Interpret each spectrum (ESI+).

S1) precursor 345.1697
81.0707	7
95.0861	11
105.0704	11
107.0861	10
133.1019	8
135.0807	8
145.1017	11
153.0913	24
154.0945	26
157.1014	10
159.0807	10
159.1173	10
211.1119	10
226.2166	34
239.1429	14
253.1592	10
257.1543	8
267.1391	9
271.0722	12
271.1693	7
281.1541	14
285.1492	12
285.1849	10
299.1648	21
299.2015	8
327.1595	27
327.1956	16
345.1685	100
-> Neutral losses: H2O to 327.1595, CH2O2 to 299.1648, C2H4O2 to 285.1492, CH2O2 + H2O to 281.1541. Small ions: 159.1173 C12H15+, 157.1014 C12H13+, 145.1017 C11H13+, 135.0807 C9H11O+, 133.1019 C10H13+, 107.0861 C8H11+, 105.0704 C8H9+, 95.0861 C7H11+, 81.0707 C6H9+. It comes off at 504 s.

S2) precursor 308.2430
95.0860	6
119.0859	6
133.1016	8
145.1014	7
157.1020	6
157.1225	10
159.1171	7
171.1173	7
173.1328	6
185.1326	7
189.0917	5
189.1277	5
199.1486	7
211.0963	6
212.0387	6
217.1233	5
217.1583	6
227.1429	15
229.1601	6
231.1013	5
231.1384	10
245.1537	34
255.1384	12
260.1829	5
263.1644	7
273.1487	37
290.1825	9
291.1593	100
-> Small ions: 133.1016 C10H13+, 95.0860 C7H11+. It comes off at 484 s.

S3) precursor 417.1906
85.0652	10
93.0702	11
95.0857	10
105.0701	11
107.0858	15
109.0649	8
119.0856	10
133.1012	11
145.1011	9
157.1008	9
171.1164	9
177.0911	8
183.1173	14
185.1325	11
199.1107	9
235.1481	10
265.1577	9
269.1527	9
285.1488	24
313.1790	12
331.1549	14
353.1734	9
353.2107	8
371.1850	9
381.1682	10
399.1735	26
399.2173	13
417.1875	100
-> Neutral losses: C5H8O4 to 285.1488. Small ions: 133.1012 C10H13+, 119.0856 C9H11+, 109.0649 C7H9O+, 107.0858 C8H11+, 105.0701 C8H9+, 95.0857 C7H11+, 93.0702 C7H9+, 85.0652 C5H9O+. It comes off at 481 s.

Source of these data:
Source given for the study: environmental samples
MS platform: Q Exactive
Extract: solid-phase extraction, PPL cartridge
Material: seawater dissolved organic matter
Setting: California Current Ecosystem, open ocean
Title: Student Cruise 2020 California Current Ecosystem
